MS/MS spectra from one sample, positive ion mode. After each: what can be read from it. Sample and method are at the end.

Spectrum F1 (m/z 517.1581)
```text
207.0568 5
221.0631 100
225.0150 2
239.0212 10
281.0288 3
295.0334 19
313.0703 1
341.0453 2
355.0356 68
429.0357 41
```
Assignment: Likely siloxane background ion. This scan alone may not settle the call. Confidence 0.93. tR 922 s.

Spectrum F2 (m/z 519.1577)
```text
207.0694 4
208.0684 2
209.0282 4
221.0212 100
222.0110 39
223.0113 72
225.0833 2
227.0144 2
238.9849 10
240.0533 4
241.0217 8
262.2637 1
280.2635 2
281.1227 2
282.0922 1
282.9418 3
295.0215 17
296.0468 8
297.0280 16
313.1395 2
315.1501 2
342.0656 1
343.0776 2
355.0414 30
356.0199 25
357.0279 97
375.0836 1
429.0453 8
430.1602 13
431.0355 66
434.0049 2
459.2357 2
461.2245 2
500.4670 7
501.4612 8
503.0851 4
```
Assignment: Likely siloxane background ion. This scan alone may not settle the call. Confidence 0.93. tR 926 s.

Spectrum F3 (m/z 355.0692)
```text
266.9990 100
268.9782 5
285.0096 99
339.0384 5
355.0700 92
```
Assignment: Likely siloxane background ion. Confidence 0.95. tR 938 s.

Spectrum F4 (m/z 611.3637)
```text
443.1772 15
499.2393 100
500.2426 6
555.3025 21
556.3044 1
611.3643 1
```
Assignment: Best ion formula, uncertain: C40H52O3P+. Confidence 0.66. tR 938 s.
Assigned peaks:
611.3643 precursor
555.3025 C36H44O3P+ (loss of C4H8)
499.2393 C32H36O3P+
443.1772 C28H28O3P+
Candidates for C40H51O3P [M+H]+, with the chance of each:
CC(C)(C)c1ccc(OP(Oc2ccc(-c3ccccc3)cc2)Oc2ccc(C(C)(C)C)cc2C(C)(C)C)c(C(C)(C)C)c1 (in silico) (10%)
something else (90%)

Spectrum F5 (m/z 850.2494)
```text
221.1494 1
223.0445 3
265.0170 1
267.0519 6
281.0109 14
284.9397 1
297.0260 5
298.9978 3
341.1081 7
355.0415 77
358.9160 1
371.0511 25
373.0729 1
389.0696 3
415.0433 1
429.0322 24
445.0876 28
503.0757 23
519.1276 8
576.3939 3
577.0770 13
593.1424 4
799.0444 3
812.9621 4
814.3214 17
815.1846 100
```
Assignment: Likely siloxane background ion. This scan alone may not settle the call. Confidence 0.93. tR 943 s.

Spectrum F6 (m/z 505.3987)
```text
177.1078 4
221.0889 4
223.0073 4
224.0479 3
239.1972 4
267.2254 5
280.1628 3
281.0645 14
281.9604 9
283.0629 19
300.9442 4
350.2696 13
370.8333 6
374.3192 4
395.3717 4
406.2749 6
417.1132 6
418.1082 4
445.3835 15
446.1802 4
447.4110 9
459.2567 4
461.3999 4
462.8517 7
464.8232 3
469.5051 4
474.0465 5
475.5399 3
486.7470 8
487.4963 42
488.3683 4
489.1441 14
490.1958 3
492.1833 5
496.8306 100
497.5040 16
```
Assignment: Likely siloxane background ion. This scan alone may not settle the call. Confidence 0.93. tR 950 s.

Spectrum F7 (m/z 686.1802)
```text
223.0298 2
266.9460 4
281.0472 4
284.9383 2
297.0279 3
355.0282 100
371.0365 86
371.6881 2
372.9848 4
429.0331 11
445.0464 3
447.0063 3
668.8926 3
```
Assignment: Likely siloxane background ion. This scan alone may not settle the call. Confidence 0.93. tR 953 s.

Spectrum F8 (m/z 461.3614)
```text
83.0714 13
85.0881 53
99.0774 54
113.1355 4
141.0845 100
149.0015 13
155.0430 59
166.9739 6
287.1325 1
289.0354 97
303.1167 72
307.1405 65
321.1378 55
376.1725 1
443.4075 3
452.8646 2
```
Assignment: The ion is C29H49O4+. This scan alone may not settle the call. Much of the strong signal is not assigned to this ion. tR 955 s.

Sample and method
Organism: Homo sapiens
Study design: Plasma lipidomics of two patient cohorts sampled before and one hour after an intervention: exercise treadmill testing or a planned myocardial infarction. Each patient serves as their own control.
Method: LC-MS positive mode, Orbitrap Velos, CSH column
Extract: modified Folch chloroform/methanol
Material: plasma
Project: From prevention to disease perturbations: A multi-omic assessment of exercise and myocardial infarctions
